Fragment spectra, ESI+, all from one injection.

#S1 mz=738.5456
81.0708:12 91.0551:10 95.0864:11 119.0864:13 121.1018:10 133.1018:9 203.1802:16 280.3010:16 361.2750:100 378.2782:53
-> The ion is C42H77NO7P+. Class: Glycerophospholipids. Estimated probability 1.00. Eluted at 10.6 min. CE 25.
Fragment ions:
- m/z 81.0708 C6H9+
- m/z 91.0551 C7H7+
- m/z 95.0864 C7H11+
- m/z 119.0864 C9H11+
- m/z 133.1018 C10H13+
- m/z 203.1802 C15H23+
- m/z 378.2782 C23H38O4+•

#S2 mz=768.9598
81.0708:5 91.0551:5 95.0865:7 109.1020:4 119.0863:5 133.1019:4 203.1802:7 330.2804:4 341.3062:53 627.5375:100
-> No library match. No confident formula. Fragments with one fitting formula: 95.0865 C7H11+, 81.0708 C6H9+. The spectrum may be mixed. Eluted at 10.6 min. CE 25.

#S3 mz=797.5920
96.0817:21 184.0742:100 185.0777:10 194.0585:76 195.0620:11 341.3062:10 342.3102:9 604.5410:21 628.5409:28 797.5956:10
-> Likely the lipid PE 40:4 (C45H82NO8P, [M+H]+). What was isolated is the M+1 isotope of that ion. Estimated probability 0.89. Eluted at 10.5 min. CE 25.

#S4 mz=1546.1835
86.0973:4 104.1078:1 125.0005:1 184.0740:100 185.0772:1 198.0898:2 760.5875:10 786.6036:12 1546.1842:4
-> A weak lead: PC 34:0, C42H84NO8P, [2M+Na]+. Another ion of the same compound would help confirm this. Estimated probability 0.58. Eluted at 10.4 min. CE 25.

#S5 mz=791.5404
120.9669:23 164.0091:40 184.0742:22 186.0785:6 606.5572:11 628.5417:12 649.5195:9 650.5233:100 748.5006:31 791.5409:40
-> Best ion formula, uncertain: C43H78NNaO8P+. Class: Glycerophospholipids. What was isolated is the M+1 isotope of that ion. Estimated probability 0.76. Eluted at 10.6 min. CE 25.

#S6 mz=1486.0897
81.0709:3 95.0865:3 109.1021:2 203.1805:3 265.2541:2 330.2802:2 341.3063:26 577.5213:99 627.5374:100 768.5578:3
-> Best ion formula, uncertain: C80H156N2NaO16P2+. Another ion of the same compound would help confirm this. Much of the strong signal is not assigned to this ion. Eluted at 10.6 min. CE 25.

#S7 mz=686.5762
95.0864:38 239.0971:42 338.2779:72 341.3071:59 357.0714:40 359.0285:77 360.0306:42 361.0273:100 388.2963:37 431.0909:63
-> Best ion formula, uncertain: C43H76NO5+. This spectrum alone may not be enough to confirm it. Eluted at 10.4 min. CE 25.

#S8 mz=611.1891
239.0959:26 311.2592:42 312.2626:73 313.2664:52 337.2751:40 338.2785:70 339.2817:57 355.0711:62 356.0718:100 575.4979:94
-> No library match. No confident formula. Eluted at 10.5 min. CE 25.

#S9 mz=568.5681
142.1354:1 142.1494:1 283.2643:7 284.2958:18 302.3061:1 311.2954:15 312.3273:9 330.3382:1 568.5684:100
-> The ion is C36H74NO3+. Eluted at 10.6 min. CE 25.

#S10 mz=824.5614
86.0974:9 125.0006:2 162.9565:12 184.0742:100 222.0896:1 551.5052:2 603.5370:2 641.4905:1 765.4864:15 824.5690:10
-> Likely the lipid PC 36:2 (C44H84NO8P, [M+K]+). Another ion of the same compound would help confirm this. Estimated probability 0.80. Eluted at 10.5 min. CE 25.
Fragment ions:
- m/z 86.0974 C5H12N+
- m/z 162.9565 C2H5KO4P+
- m/z 765.4864 C41H75KO8P+ loss of C3H9N
- m/z 824.5690 C44H84KNO8P+ (precursor)

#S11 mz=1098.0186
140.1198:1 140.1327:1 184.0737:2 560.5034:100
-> The ion is C68H134N2NaO6+. Another ion of the same compound would help confirm this. Much of the strong signal is not assigned to this ion. Eluted at 10.4 min. CE 25.

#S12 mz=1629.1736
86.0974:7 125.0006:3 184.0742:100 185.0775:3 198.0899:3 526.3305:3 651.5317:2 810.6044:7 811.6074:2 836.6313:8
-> Likely the lipid PC 38:6 (C46H80NO8P, [2M+NH4]+). Another ion of the same compound would help confirm this. Estimated probability 0.86. Eluted at 10.3 min. CE 25.
Fragment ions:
- m/z 86.0974 C5H12N+

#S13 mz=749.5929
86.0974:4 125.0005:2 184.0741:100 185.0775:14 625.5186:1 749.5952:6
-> Likely the lipid PC 33:0 (C41H82NO8P, [M+H]+). What was isolated is the M+1 isotope of that ion. Estimated probability 0.88. Eluted at 10.5 min. CE 25.

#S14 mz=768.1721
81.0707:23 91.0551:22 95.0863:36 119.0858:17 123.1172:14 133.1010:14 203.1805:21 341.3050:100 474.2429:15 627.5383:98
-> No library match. No confident formula. Fragments with one fitting formula: 95.0863 C7H11+, 91.0551 C7H7+, 81.0707 C6H9+. Commonly read as 91.0551 (benzyl or tropylium), though other structures fit. The spectrum may be mixed. Eluted at 10.6 min. CE 25.

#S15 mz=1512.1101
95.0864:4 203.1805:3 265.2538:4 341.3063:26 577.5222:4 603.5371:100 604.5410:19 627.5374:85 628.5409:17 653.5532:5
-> Best ion formula, uncertain: C84H157N2O16P2+. Another ion of the same compound would help confirm this. Much of the strong signal is not assigned to this ion. Eluted at 10.6 min. CE 25.

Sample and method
Instrument: Thermo Q Exactive Plus Orbitrap
Method: positive mode, reversed phase C18
Run type: pooled QC
Sample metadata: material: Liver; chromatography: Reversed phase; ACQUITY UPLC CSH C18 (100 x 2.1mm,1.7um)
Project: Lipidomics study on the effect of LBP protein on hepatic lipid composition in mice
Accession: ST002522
